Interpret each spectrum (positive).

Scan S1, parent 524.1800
strong (>30%): 303.0851 [C16H15O6+]
medium (5-30%): 151.0390 [C8H7O3+] 304.0889
weak (<5%): 94.9877 106.0040 147.0447 285.0875 385.4767 465.5557
Result: Ion C24H30NO12+, likely [M+NH4]+ of C24H26O12; structure open. Estimated probability 0.87. Retention time: 54 s.

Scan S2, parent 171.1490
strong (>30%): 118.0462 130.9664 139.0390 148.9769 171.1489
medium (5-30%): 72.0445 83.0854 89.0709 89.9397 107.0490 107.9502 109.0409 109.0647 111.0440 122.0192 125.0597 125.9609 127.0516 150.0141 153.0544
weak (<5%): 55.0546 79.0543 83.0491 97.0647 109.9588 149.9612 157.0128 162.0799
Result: Best ion formula, uncertain: C9H19N2O+. This scan alone may not settle the call. Much of the strong signal is not assigned to this ion. Retention time: 52 s.

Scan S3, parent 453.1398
strong (>30%): 123.0440 [C7H7O2+] 139.0390 [C7H7O3+]
medium (5-30%): 85.0290 [C4H5O2+] 147.0451 [C9H7O2+] 151.0407 165.0569 291.0906
weak (<5%): 97.0290 124.0487 127.0407 140.0433 181.0504 207.0673 228.1846 273.0800 379.3754
Result: [M+H]+ of C21H24O11; a weak lead is Catechin 7-O-glucopyranoside, OCC1OC(Oc2cc(O)c3c(c2)OC(c2ccc(O)c(O)c2)C(O)C3)C(O)C(O)C1O or something close to it. Class: Flavonoids. Estimated probability 0.50. Retention time: 56 s.
Chance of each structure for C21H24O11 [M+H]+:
- Catechin 7-O-glucopyranoside, OCC1OC(Oc2cc(O)c3c(c2)OC(c2ccc(O)c(O)c2)C(O)C3)C(O)C(O)C1O 50%
- Catechin-5-O-glucoside, OCC1OC(Oc2cc(O)cc3c2CC(O)C(c2ccc(O)c(O)c2)O3)C(O)C(O)C1O 17%
- Catechin 4'-O-glucopyranoside, OCC1OC(Oc2ccc(C3Oc4cc(O)cc(O)c4CC3O)cc2O)C(O)C(O)C1O 7%
- Catechin 3'-glucoside, OCC1OC(Oc2cc(C3Oc4cc(O)cc(O)c4CC3O)ccc2O)C(O)C(O)C1O 5%
- other 21%

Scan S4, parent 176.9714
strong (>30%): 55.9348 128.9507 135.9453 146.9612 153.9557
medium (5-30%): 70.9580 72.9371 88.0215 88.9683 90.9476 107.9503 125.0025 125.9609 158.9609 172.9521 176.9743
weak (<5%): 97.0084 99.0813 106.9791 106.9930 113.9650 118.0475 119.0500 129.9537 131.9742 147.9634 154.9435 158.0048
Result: Reads as inorganic or metal-containing ion. Estimated probability 0.80. Retention time: 49 s.

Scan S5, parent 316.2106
strong (>30%): 159.0674 216.1227 [C10H18NO4+] 316.2098 [C16H30NO5+ precursor]
medium (5-30%): 58.0658 [C3H8N+] 81.0707 [C6H9+] 85.0653 [C5H9O+] 87.0447 [C4H7O2+] 95.0498 [C6H7O+] 95.0862 [C7H11+] 97.0288 [C5H5O2+] 99.0446 [C5H7O2+] 114.0921 [C6H12NO+] 123.1172 [C9H15+] 153.0553 [C8H9O3+] 176.0942
weak (<5%): 54.9369 57.0708 [C4H9+] 83.0497 [C5H7O+] 134.8205
Result: [M+H]+ of C16H29NO5; best candidate, uncertain: COC(=O)CCC(=O)OCCN1C(C)(C)CC(O)CC1(C)C. Estimated probability 0.62. Retention time: 53 s.
Chance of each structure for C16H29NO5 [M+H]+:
- COC(=O)CCC(=O)OCCN1C(C)(C)CC(O)CC1(C)C 62%
- C=C(CC(=O)OC)OOCCN1C(C)(C)CC(O)CC1(C)C 6%
- COC(=O)CCC(=O)OCCN1C(C)(C)CCC(O)C1(C)C 3%
- other 29%

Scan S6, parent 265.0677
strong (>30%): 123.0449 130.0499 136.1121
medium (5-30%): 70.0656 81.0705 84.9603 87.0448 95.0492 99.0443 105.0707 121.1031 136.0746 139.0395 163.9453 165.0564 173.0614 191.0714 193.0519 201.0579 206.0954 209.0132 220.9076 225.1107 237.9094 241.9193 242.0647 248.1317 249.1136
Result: Fragments with one fitting formula: 130.0499 C5H8NO3+, 123.0449 C7H7O2+, 105.0707 C8H9+, 87.0448 C4H7O2+, 81.0705 C6H9+, 70.0656 C4H8N+. Formula candidates: C9H17N2O3S2+ (score 0.10, explains 65%). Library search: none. Retention time: 55 s.

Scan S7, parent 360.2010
strong (>30%): 102.0913 [C5H12NO+] 360.2007 [C17H30NO7+ precursor]
medium (5-30%): 85.0292 [C4H5O2+] 97.0292 [C5H5O2+] 103.0950 123.1181 [C9H15+] 145.0508 [C6H9O4+] 181.0514
weak (<5%): 81.0706 [C6H9+] 127.0403 [C6H7O3+] 128.1087 169.0123 187.7901 296.2532
Result: Ion C17H30NO7+, likely [M+H]+ of C17H29NO7; structure open. This scan alone may not settle the call. Estimated probability 0.84. Retention time: 53 s.
Chance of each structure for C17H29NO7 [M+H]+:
- CC1(C)CC(OC(=O)CC(CC(=O)O)C(=O)O)CC(C)(C)N1CCO (in silico) 11%
- other 89%

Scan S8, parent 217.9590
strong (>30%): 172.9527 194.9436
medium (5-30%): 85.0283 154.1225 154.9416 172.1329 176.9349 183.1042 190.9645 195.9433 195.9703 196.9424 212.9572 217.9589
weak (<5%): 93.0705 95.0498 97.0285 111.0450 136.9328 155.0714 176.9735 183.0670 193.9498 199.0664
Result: Likely iron adduct ion: FeC8H6N2S+. Estimated probability 0.87. Retention time: 52 s.

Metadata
Source: Homo sapiens
Acquired on: Q Exactive
Preparation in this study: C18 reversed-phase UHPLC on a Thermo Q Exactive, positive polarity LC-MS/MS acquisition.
Method: C18 RP-UHPLC, positive mode, Q Exactive
Material: feces
Dataset: ONR HumanStudy
